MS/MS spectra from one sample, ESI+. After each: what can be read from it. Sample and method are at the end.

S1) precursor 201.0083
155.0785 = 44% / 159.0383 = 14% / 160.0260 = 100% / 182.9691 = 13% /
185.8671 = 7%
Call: Likely inorganic or metal-containing ion. A better scan would help confirm this. The spectrum may be mixed. Eluted at 42 s. Collision energy 35.

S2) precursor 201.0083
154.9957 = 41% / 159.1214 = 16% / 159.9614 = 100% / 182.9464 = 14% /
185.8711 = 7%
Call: Likely inorganic or metal-containing ion. A better scan would help confirm this. The spectrum may be mixed. Eluted at 62 s. Collision energy 35.

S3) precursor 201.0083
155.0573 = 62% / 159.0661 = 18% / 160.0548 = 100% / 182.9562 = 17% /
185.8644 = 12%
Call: Likely inorganic or metal-containing ion. A better scan would help confirm this. The spectrum may be mixed. Eluted at 47 s. Collision energy 35.

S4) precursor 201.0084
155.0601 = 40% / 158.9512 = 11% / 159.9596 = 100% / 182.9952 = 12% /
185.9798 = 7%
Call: Likely inorganic or metal-containing ion. A better scan would help confirm this. The spectrum may be mixed. Eluted at 60 s. Collision energy 35.

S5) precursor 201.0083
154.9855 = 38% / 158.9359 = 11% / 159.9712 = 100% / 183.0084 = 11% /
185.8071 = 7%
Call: Likely inorganic or metal-containing ion. A better scan would help confirm this. The spectrum may be mixed. Eluted at 45 s. Collision energy 35.

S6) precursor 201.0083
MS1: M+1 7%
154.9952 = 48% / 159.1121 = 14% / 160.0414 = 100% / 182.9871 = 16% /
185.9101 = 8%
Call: Likely inorganic or metal-containing ion. A better scan would help confirm this. Eluted at 52 s. Collision energy 35.

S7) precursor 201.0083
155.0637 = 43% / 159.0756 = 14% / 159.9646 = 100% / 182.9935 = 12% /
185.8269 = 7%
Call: Likely inorganic or metal-containing ion. The spectrum may be mixed. Eluted at 50 s. Collision energy 35.

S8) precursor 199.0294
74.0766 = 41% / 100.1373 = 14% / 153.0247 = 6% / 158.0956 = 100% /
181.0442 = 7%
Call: Likely inorganic or metal-containing ion. A better scan would help confirm this. The spectrum may be mixed. Eluted at 68 s. Collision energy 35.

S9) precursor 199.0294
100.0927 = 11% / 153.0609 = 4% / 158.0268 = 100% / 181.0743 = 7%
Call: Likely inorganic or metal-containing ion. A better scan would help confirm this. The spectrum may be mixed. Eluted at 63 s. Collision energy 35.

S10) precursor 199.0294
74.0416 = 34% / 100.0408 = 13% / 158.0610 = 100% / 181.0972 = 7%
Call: Likely inorganic or metal-containing ion. A better scan would help confirm this. The spectrum may be mixed. Eluted at 65 s. Collision energy 35.

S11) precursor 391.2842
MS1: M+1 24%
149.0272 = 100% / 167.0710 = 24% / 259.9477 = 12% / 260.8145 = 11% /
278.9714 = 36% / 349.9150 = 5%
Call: Tentative composition C24H39O4+. Some main peaks are unassigned, so the spectrum may be mixed. Eluted at 62 s. Collision energy 35.

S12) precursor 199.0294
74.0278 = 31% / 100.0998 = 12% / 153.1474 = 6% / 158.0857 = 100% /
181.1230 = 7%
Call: Likely inorganic or metal-containing ion. A better scan would help confirm this. The spectrum may be mixed. Eluted at 45 s. Collision energy 35.

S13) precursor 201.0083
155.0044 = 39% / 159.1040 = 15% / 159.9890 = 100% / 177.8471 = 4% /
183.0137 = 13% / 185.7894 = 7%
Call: Likely inorganic or metal-containing ion. A better scan would help confirm this. The spectrum may be mixed. Eluted at 68 s. Collision energy 35.

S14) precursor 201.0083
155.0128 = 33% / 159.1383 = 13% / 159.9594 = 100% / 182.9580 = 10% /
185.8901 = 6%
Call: Likely inorganic or metal-containing ion. A better scan would help confirm this. The spectrum may be mixed. Eluted at 65 s. Collision energy 35.

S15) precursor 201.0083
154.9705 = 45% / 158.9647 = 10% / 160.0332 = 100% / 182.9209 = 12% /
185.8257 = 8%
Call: Likely inorganic or metal-containing ion. A better scan would help confirm this. The spectrum may be mixed. Eluted at 55 s. Collision energy 35.

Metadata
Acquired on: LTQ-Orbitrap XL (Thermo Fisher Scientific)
Sample: a blank or control run
Study: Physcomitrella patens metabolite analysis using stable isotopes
